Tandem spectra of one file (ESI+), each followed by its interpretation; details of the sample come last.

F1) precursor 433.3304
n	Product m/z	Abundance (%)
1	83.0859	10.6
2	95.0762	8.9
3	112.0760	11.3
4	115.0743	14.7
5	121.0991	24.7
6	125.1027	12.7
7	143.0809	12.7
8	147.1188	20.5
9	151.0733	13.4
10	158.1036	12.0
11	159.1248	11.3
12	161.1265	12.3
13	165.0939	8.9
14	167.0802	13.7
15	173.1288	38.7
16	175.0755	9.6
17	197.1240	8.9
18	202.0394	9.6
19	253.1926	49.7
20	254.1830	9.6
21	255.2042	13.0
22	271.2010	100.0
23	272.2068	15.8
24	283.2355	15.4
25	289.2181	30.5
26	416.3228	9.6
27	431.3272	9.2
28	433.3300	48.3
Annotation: Tentative composition C27H45O4+. Some main peaks are unassigned, so the spectrum may be mixed. It comes off at 5.3 min.

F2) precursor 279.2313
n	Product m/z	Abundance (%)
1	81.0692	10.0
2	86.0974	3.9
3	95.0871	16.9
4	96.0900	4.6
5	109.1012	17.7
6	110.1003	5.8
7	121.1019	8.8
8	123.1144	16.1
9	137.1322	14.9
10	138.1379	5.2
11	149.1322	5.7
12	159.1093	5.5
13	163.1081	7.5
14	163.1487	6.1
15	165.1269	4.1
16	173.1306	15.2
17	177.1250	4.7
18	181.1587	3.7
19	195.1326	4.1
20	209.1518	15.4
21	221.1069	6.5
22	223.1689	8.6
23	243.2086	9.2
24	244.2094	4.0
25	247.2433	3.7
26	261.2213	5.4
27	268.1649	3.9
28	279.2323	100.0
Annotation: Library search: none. Formula: undetermined. Precursor loses H2O to 261.2213, 2 H2O to 243.2086, C4H8 to 223.1689. Small ions: 149.1322 C11H17+, 137.1322 C10H17+, 109.1012 C8H13+, 81.0692 C6H9+. It comes off at 4.8 min.

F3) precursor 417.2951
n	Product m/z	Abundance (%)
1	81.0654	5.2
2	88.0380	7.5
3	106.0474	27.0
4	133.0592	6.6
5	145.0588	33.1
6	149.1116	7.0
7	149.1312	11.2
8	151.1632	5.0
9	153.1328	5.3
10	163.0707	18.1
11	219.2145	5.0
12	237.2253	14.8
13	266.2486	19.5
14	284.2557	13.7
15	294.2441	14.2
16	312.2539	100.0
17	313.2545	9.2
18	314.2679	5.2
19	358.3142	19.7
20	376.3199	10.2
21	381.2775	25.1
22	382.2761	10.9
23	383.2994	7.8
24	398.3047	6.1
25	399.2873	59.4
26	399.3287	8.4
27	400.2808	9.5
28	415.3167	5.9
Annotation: Tentative composition C21H41N2O6+. This scan alone may not settle the call. It comes off at 4.5 min.

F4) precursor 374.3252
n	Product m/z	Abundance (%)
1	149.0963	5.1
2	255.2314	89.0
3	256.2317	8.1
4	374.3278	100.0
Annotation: [M]+ of C21H44NO4; probably bis(2-hydroxyethyl)-methyl-(2-tetradecanoyloxyethyl)azanium, CCCCCCCCCCCCCC(=O)OCC[N+](C)(CCO)CCO or a near isomer. Estimated probability 0.73. It comes off at 4.5 min.
Peak formulas, by exact mass: 149.0963: C10H13O+ | 255.2314: C16H31O2+ | 374.3278: C21H44NO4+ (precursor)
Possible structures for C21H44NO4 [M]+ (probability): bis(2-hydroxyethyl)-methyl-(2-tetradecanoyloxyethyl)azanium, CCCCCCCCCCCCCC(=O)OCC[N+](C)(CCO)CCO: 0.73 | something else: 0.27

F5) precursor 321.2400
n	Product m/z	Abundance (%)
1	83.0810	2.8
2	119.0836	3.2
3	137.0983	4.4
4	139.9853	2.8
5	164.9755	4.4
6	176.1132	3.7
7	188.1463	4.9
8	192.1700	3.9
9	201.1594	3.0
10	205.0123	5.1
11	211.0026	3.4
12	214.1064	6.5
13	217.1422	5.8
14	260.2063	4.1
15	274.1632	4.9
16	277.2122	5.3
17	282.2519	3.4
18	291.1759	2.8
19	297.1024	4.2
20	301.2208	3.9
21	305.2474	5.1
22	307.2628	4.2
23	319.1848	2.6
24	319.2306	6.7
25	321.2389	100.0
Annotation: Tentative composition C18H34NaO3+. This scan alone may not settle the call. It comes off at 5.1 min.

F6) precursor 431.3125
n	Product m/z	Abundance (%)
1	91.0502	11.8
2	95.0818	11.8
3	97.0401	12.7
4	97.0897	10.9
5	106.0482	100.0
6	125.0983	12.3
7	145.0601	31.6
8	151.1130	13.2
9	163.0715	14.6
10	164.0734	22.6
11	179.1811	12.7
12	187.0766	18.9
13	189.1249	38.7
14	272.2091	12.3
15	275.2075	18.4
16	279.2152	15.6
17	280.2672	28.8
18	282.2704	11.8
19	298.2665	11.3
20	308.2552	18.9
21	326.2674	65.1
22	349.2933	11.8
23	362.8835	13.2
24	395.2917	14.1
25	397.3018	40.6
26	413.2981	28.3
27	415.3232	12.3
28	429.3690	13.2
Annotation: Tentative composition C27H43O4+. This scan alone may not settle the call. Some main peaks are unassigned, so the spectrum may be mixed. It comes off at 4.8 min.

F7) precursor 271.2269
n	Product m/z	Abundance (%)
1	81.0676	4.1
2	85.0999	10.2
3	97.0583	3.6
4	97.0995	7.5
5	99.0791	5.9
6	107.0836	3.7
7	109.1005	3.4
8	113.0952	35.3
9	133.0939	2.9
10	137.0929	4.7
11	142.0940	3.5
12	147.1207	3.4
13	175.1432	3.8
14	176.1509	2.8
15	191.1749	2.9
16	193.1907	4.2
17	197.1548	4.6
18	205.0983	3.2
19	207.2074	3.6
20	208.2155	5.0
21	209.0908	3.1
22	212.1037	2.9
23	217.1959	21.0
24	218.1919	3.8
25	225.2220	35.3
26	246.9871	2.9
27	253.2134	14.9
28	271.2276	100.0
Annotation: The ion is C16H31O3+. This scan alone may not settle the call. It comes off at 4.9 min.

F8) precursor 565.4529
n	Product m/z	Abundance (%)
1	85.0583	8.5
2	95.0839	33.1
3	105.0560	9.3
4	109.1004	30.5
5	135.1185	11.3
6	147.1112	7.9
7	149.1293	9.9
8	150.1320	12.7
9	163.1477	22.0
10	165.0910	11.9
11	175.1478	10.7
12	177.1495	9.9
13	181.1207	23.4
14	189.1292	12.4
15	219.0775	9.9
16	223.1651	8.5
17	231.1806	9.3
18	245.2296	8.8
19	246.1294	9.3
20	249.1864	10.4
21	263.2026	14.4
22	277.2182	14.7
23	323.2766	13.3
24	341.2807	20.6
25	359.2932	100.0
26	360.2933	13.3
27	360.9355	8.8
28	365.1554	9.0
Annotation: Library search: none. Formula: undetermined. Small ions: 163.1477 C12H19+, 109.1004 C8H13+. It comes off at 5.2 min.

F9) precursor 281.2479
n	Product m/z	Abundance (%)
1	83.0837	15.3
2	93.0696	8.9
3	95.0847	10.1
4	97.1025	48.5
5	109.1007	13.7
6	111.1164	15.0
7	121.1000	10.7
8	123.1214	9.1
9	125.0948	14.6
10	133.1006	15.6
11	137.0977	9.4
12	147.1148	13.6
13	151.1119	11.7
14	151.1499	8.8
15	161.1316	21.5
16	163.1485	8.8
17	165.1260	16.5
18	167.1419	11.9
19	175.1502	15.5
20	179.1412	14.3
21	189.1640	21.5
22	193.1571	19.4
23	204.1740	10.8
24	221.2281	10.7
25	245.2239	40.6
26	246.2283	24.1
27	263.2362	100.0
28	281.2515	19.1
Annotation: C18H33O2+; most likely C18H32O2 as [M+H]+. No structure assigned. Class: Fatty Acyls. Estimated probability 0.81. It comes off at 5.0 min.
Peak formulas, by exact mass: 93.0696: C7H9+ | 95.0847: C7H11+ | 109.1007: C8H13+ | 111.1164: C8H15+ | 121.1000: C9H13+ | 125.0948: C8H13O+ | 133.1006: C10H13+ | 151.1119: C10H15O+ | 163.1485: C12H19+ | 165.1260: C11H17O+ | 167.1419: C11H19O+ | 193.1571: C13H21O+ | 245.2239: C18H29+ | 263.2362: C18H31O+

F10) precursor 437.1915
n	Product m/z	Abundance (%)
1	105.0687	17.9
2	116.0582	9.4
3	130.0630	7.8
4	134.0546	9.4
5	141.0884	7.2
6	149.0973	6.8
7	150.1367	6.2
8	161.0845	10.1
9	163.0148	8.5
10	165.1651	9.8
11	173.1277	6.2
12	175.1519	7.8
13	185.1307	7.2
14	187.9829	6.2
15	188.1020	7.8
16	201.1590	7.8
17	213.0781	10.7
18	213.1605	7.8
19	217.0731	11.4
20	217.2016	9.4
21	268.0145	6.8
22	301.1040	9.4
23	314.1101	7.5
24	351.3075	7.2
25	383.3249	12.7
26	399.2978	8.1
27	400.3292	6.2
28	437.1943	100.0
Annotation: Tentative composition C24H30NaO6+. This scan alone may not settle the call. It comes off at 4.1 min.

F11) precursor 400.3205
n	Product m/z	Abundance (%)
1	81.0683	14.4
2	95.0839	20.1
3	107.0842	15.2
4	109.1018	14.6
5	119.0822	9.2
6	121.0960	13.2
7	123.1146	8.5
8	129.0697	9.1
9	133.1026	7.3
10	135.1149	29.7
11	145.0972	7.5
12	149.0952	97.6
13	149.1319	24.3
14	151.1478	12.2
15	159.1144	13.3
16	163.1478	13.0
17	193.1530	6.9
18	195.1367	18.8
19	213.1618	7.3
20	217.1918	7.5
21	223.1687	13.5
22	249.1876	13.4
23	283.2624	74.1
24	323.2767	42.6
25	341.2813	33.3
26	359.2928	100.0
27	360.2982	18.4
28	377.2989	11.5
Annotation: The ion is C26H42NO2+. This scan alone may not settle the call. Estimated probability 0.93. It comes off at 5.2 min.
Peak formulas, by exact mass: 107.0842: C8H11+ | 109.1018: C8H13+ | 129.0697: C10H9+ | 149.0952: C10H13O+ | 149.1319: C11H17+ | 151.1478: C11H19+ | 163.1478: C12H19+ | 195.1367: C12H19O2+ | 213.1618: C16H21+ | 223.1687: C14H23O2+ | 283.2624: C18H35O2+ | 341.2813: C24H37O+ | 359.2928: C24H39O2+

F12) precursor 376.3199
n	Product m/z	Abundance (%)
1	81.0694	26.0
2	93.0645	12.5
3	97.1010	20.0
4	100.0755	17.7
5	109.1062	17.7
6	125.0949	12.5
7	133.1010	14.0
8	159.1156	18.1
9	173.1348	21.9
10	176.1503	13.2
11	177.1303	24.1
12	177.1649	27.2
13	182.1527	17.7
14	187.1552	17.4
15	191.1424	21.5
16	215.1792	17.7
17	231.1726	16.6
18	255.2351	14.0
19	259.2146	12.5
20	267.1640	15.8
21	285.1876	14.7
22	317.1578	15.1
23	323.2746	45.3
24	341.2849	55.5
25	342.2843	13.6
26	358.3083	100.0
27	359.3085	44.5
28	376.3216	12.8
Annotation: The ion is C24H42NO2+. It comes off at 4.6 min.

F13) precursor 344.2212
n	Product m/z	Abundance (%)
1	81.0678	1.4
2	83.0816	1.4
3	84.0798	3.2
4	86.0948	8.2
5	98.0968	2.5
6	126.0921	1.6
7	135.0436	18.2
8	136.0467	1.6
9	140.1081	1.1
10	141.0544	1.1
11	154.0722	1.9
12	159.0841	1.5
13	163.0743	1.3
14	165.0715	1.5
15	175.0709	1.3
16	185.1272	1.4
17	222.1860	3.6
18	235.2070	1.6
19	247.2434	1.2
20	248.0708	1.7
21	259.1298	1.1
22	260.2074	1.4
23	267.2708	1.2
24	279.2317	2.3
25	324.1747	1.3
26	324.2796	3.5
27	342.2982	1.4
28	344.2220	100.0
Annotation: [M+H]+ of C21H29NO3; a weak lead is Piperolein B, O=C(CCCCCCC=Cc1ccc2c(c1)OCO2)N1CCCCC1 or something close to it. This scan alone may not settle the call. Estimated probability 0.54. It comes off at 5.1 min.
Peak formulas, by exact mass: 84.0798: C5H10N+ | 98.0968: C6H12N+ | 135.0436: C8H7O2+ | 141.0544: C7H9O3+ | 163.0743: C10H11O2+ | 344.2220: C21H30NO3+ (precursor)
Possible structures for C21H29NO3 [M+H]+ (probability): Piperolein B, O=C(CCCCCCC=Cc1ccc2c(c1)OCO2)N1CCCCC1: 0.36 | O=C(CCCCCCCC=Cc1ccc2c(c1)OCO2)N1CCCC1: 0.08 | something else: 0.56

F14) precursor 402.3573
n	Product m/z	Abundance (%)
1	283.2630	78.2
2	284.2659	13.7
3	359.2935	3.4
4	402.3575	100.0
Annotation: [M]+ of C23H48NO4; a weak lead is 2-hexadecanoyloxyethyl-bis(2-hydroxyethyl)-methylazanium, CCCCCCCCCCCCCCCC(=O)OCC[N+](C)(CCO)CCO or something close to it. Estimated probability 0.70. It comes off at 5.2 min.
Peak formulas, by exact mass: 283.2630: C18H35O2+ | 402.3575: C23H48NO4+ (precursor)
Possible structures (probability): 2-hexadecanoyloxyethyl-bis(2-hydroxyethyl)-methylazanium, CCCCCCCCCCCCCCCC(=O)OCC[N+](C)(CCO)CCO as [M]+: 0.70 | 2-[2-[2-(methylamino)ethoxy]ethoxy]ethyl hexadecanoate, CCCCCCCCCCCCCCCC(=O)OCCOCCOCCNC as [M+H]+: 0.05 | something else: 0.25

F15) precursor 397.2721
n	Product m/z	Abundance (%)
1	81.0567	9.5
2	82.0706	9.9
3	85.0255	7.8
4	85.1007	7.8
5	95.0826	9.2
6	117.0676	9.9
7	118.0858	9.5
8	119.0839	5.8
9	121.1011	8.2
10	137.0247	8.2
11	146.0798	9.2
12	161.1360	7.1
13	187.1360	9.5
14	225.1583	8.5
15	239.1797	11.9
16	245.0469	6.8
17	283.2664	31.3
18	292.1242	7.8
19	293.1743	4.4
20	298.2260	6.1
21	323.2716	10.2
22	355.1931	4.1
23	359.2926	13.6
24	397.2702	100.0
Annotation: Tentative composition C24H38NaO3+. Another ion of the same compound would help confirm this. It comes off at 5.4 min.

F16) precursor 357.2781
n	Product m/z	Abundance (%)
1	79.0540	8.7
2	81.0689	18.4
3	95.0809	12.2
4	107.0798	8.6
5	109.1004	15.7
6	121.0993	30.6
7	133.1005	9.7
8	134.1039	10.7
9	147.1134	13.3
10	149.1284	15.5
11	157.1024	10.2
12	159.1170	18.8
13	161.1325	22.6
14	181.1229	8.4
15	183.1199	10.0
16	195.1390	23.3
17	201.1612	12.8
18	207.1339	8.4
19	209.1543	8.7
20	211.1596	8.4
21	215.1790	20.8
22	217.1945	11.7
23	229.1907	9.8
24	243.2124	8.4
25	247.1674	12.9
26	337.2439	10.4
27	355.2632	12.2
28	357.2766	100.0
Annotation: The ion is C24H37O2+. Possibly formed in the source. It comes off at 4.3 min.

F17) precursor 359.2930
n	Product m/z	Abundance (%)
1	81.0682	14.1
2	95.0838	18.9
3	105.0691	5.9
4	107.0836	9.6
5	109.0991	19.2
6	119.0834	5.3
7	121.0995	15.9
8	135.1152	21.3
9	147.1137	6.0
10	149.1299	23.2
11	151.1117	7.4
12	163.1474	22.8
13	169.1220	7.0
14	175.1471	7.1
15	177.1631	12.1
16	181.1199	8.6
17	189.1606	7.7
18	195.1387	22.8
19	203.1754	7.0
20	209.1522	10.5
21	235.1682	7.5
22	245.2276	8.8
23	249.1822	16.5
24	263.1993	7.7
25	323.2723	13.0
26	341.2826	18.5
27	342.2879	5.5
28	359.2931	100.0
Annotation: The ion is C24H39O2+. This scan alone may not settle the call. It comes off at 5.1 min.

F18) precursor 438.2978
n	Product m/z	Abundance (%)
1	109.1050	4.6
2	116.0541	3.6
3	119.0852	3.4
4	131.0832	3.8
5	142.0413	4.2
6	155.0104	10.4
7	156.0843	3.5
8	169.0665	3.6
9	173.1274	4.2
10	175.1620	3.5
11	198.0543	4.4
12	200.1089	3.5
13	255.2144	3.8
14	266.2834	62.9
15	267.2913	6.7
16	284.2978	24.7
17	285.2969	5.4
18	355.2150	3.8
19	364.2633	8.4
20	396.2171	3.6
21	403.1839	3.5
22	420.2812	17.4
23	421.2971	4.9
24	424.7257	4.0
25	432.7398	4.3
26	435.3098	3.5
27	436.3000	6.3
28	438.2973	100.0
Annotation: Tentatively the lipid LPE O-16:1 (C21H44NO6P, [M+H]+). Estimated probability 0.65. It comes off at 4.9 min.
Peak formulas, by exact mass: 119.0852: C9H11+ | 155.0104: C3H8O5P+ | 266.2834: C18H36N+ | 438.2973: C21H45NO6P+ (precursor)

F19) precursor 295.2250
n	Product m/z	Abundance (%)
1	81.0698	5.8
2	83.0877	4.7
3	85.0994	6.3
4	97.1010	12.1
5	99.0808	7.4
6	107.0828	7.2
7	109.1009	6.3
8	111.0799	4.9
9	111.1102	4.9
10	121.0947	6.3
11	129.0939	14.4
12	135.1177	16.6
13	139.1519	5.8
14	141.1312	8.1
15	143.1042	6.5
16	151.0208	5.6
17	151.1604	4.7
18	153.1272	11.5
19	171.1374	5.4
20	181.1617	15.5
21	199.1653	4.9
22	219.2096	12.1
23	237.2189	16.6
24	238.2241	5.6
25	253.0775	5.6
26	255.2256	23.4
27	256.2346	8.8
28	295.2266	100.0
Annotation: Tentative composition C18H31O3+. This scan alone may not settle the call. It comes off at 4.7 min.

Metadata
Organism: Homo sapiens
Mass spectrometer: maXis
Study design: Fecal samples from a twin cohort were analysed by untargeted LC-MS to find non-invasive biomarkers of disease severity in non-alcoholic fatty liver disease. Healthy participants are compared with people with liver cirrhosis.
Material: feces
Clinical group: healthy
Method: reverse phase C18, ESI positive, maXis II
Extract: methanol-water (1:1)
Study: twin study
Repository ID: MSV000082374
